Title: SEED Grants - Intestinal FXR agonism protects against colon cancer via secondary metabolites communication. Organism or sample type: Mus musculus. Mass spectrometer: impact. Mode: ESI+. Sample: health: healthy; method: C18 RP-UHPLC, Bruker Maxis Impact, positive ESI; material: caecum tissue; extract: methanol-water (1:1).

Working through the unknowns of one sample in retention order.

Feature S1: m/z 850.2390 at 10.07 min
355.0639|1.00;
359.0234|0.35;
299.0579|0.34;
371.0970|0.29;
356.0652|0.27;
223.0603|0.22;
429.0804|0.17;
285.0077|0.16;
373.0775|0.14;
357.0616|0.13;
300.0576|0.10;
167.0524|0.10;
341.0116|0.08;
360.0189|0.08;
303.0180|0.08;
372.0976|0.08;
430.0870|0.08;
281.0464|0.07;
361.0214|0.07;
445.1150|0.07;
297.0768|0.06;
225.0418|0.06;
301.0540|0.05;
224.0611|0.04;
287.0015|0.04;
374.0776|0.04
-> Reads as siloxane background ion.

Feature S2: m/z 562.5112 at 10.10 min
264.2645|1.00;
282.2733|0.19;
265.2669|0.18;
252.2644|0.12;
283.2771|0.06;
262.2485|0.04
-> Best ion formula, uncertain: C36H68NO3+. This ion alone may not settle the call. Some main peaks are unassigned, so the spectrum may be mixed.

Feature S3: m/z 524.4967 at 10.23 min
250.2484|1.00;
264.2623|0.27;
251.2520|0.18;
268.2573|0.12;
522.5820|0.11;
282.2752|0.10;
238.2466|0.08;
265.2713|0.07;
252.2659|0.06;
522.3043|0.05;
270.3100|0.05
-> Best ion formula, uncertain: C33H66NO3+. A better scan would help confirm this. Some main peaks are unassigned, so the spectrum may be mixed.

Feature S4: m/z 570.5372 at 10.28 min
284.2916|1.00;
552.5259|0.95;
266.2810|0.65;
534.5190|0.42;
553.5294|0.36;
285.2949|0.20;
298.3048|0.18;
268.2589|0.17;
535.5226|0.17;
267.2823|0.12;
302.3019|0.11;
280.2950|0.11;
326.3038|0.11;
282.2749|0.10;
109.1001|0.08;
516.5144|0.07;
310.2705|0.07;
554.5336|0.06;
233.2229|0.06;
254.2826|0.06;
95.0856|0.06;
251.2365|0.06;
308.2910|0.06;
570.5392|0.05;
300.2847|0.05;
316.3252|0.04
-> Likely the lipid Cer 35:0;O3 (C35H71NO4, [M+H]+). A better scan would help confirm this.
Peak assignments: 95.0856: C7H11+; 109.1001: C8H13+; 251.2365: C17H31O+; 254.2826: C17H36N+; 266.2810: C18H36N+; 284.2916: C18H38NO+; 302.3019: C18H40NO2+; 308.2910: C20H38NO+; 310.2705: C19H36NO2+; 326.3038: C20H40NO2+; 516.5144: C35H66NO+; 534.5190: C35H68NO2+; 570.5392: C35H72NO4+ (precursor)

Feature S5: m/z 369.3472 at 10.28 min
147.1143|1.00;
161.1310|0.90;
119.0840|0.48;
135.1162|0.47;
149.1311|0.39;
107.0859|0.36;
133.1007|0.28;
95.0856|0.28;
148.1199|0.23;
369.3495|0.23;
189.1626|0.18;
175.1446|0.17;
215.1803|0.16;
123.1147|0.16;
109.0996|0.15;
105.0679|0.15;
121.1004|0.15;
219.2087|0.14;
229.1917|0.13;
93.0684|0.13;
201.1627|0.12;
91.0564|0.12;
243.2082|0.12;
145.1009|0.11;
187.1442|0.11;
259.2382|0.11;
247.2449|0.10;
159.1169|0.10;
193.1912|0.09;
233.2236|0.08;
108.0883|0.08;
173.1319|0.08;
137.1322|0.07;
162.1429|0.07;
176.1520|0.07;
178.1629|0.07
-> Ion formula C27H45+; adduct and structure open. Class: Steroids and steroid derivatives.
Peak assignments: 93.0684: C7H9+; 95.0856: C7H11+; 105.0679: C8H9+; 107.0859: C8H11+; 109.0996: C8H13+; 119.0840: C9H11+; 121.1004: C9H13+; 133.1007: C10H13+; 135.1162: C10H15+; 137.1322: C10H17+; 145.1009: C11H13+; 149.1311: C11H17+; 159.1169: C12H15+; 161.1310: C12H17+; 173.1319: C13H17+; 189.1626: C14H21+; 201.1627: C15H21+; 215.1803: C16H23+; 219.2087: C16H27+; 233.2236: C17H29+; 243.2082: C18H27+; 369.3495: C27H45+ (precursor)

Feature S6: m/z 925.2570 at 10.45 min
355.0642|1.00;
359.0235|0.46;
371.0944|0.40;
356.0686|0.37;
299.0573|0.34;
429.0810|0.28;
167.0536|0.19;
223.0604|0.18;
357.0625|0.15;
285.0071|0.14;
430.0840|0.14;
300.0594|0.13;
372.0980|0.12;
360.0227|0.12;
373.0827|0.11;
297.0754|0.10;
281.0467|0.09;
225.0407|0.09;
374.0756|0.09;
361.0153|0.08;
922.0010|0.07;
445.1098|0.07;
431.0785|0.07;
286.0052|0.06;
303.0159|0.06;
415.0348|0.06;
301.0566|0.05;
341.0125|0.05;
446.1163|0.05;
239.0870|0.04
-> Reads as siloxane background ion. A better scan would help confirm this.

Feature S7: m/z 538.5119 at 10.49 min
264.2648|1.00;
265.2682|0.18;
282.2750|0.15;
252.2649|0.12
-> Best ion formula, uncertain: C34H68NO3+. A better scan would help confirm this. Some main peaks are unassigned, so the spectrum may be mixed.

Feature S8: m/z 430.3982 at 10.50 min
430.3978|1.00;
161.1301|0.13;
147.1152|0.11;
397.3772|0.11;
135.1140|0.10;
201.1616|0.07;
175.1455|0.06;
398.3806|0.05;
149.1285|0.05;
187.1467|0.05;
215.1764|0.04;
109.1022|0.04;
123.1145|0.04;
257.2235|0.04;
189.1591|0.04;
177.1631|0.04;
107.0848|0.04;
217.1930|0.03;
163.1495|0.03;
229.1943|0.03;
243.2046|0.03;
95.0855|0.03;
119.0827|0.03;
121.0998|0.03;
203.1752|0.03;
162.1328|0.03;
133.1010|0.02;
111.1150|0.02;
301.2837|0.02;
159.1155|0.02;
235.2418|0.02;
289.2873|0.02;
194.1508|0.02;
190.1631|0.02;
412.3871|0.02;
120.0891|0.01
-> Neutral losses: H2O to 412.3871. Small ions: 163.1495 C12H19+, 111.1150 C8H15+, 109.1022 C8H13+.

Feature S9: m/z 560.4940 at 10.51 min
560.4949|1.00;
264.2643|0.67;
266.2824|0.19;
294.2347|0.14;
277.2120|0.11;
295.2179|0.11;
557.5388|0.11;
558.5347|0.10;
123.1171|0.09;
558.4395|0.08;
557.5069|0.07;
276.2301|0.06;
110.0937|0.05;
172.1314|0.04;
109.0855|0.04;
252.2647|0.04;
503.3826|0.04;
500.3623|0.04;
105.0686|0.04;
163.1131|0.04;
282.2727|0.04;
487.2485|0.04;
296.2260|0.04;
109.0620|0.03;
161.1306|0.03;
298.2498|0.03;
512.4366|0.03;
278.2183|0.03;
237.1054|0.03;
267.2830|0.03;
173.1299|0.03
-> Likely the lipid Cer 34:1;O2 (C34H67NO3, [M+Na]+). This ion alone may not settle the call.
Peak assignments: 109.0620: C5H10NaO+; 110.0937: C5H13NNa+; 123.1171: C9H15+; 163.1131: C11H15O+; 172.1314: C9H18NO2+; 264.2643: C16H35NNa+; 266.2824: C18H36N+; 277.2120: C16H30NaO2+; 560.4949: C34H67NNaO3+ (precursor)

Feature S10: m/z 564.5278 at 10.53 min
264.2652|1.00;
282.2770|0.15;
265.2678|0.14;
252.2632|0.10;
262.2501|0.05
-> A weak lead: Cer 36:2;O2, C36H69NO3, [M+H]+. A better scan would help confirm this.
Peak assignments: 262.2501: C18H32N+; 264.2652: C18H34N+; 282.2770: C18H36NO+

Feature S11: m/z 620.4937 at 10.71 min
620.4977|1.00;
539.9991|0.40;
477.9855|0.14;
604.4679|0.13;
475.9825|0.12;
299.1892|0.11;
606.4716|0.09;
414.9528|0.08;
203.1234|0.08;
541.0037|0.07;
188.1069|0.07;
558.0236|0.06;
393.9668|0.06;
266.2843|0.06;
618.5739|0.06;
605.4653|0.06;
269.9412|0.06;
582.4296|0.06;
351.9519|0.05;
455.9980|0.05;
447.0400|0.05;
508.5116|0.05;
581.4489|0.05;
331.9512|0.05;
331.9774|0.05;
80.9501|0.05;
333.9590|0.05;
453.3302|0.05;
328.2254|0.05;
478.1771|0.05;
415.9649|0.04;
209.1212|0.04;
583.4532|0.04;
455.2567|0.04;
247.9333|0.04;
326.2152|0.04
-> Reads as inorganic or metal-containing ion. A better scan would help confirm this.

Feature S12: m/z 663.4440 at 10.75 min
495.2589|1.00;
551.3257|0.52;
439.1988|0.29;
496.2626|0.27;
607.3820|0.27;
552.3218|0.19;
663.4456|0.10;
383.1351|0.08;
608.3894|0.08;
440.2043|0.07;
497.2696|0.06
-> Best ion formula, uncertain: C42H64O4P+. This ion alone may not settle the call. Some main peaks are unassigned, so the spectrum may be mixed.

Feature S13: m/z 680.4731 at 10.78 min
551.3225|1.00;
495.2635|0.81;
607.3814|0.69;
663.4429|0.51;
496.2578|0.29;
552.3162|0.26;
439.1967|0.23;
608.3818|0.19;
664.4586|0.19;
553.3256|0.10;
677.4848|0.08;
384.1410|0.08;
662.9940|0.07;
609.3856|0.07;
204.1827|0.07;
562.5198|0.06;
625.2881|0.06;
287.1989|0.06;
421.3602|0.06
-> Best ion formula, uncertain: C42H67NO4P+.
Peak assignments: 495.2635: C30H40O4P+; 496.2578: C29H39NO4P+; 551.3225: C34H48O4P+

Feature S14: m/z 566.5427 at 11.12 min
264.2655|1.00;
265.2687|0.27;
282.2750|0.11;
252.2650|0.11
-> A weak lead: Cer 36:1;O2, C36H71NO3, [M+H]+. A better scan would help confirm this.
Peak assignments: 264.2655: C18H34N+

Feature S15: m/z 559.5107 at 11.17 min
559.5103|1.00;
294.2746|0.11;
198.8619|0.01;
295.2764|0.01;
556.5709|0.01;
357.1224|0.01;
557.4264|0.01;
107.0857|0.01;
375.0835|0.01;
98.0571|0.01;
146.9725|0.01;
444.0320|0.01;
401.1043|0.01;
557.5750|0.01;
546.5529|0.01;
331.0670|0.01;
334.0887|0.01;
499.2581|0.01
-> Tentatively N-[2-(hexadecanoylamino)ethyl]hexadecanamide, CCCCCCCCCCCCCCCC(=O)NCCNC(=O)CCCCCCCCCCCCCCC or a related isomer (C34H68N2O2, [M+Na]+). Class: Fatty Acyls. This ion alone may not settle the call.
Peak assignments: 98.0571: C3H9NNaO+; 107.0857: C8H11+; 294.2746: C17H37NNaO+; 559.5103: C34H68N2NaO2+ (precursor)

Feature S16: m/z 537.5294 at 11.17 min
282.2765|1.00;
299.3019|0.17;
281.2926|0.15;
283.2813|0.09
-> Tentatively N-[2-(hexadecanoylamino)ethyl]hexadecanamide, CCCCCCCCCCCCCCCC(=O)NCCNC(=O)CCCCCCCCCCCCCCC or a related isomer (C34H68N2O2, [M+H]+). Class: Fatty Acyls.
Chance of each structure for C34H68N2O2 [M+H]+: N-[2-(hexadecanoylamino)ethyl]hexadecanamide, CCCCCCCCCCCCCCCC(=O)NCCNC(=O)CCCCCCCCCCCCCCC (0.67); something else (0.33)
Peak assignments: 281.2926: C18H37N2+; 282.2765: C18H36NO+; 299.3019: C18H39N2O+
